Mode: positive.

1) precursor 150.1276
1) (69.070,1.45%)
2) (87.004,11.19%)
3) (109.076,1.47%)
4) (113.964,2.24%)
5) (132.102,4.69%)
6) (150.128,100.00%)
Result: Tentative composition C10H16N+. It comes off at 8.9 min.

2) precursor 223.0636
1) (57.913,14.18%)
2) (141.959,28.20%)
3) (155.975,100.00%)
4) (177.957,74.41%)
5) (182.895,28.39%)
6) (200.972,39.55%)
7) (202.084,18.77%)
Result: Likely metal adduct ion. It comes off at 8.9 min.

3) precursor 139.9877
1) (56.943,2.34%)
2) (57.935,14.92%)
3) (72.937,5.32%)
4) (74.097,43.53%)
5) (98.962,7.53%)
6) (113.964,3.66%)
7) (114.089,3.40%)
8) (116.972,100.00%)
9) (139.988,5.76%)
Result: Likely inorganic or metal-containing ion. A better scan would help confirm this. It comes off at 8.9 min.

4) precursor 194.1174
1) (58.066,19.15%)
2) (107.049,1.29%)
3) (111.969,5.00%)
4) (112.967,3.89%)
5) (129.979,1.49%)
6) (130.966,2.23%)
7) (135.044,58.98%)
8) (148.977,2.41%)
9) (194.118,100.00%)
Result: The ion is C11H16NO2+. A better scan would help confirm this. It comes off at 8.9 min.
Chance of each structure for C11H16NO2 [M]+: (4-carboxyphenyl)methyl-trimethylazanium, C[N+](C)(C)Cc1ccc(C(=O)O)cc1 (47%); none of these (53%)
Annotated peaks: 58.066: C3H8N+; 135.044: C8H7O2+ (loss of C3H9N); 194.118: C11H16NO2+ precursor

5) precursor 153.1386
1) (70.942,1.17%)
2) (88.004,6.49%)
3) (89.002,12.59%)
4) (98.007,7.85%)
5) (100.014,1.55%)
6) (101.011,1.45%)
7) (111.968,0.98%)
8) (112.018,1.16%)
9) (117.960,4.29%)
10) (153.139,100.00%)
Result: Tentative composition C9H17N2+. Another ion of the same compound would help confirm this. It comes off at 8.9 min.

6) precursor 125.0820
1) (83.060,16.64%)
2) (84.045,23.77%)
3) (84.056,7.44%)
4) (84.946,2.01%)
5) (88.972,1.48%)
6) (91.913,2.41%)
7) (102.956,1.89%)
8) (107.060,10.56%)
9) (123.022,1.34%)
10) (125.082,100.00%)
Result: Tentative composition C5H9N4+. It comes off at 8.9 min.

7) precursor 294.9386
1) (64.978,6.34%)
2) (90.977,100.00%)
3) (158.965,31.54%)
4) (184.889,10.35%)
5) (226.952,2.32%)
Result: Likely inorganic or metal-containing ion. It comes off at 9.0 min.

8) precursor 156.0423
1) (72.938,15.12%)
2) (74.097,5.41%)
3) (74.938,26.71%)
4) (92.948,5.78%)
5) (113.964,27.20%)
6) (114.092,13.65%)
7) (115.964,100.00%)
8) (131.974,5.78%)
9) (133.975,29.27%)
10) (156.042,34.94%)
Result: Likely inorganic or metal-containing ion. It comes off at 9.0 min.

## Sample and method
Organism or sample type: Rattus norvegicus
Instrument: Q Exactive
Study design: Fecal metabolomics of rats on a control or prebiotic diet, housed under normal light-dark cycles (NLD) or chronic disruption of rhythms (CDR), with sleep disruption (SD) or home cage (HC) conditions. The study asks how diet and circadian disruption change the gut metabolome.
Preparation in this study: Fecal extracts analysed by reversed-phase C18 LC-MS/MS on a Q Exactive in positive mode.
Treatment: control diet
Setting: normal light-dark cycle
Material: feces
Data set: ONR Primary - Rat - fecal
Keywords: ONR, Stool, metabolomics, sleep, GNPS
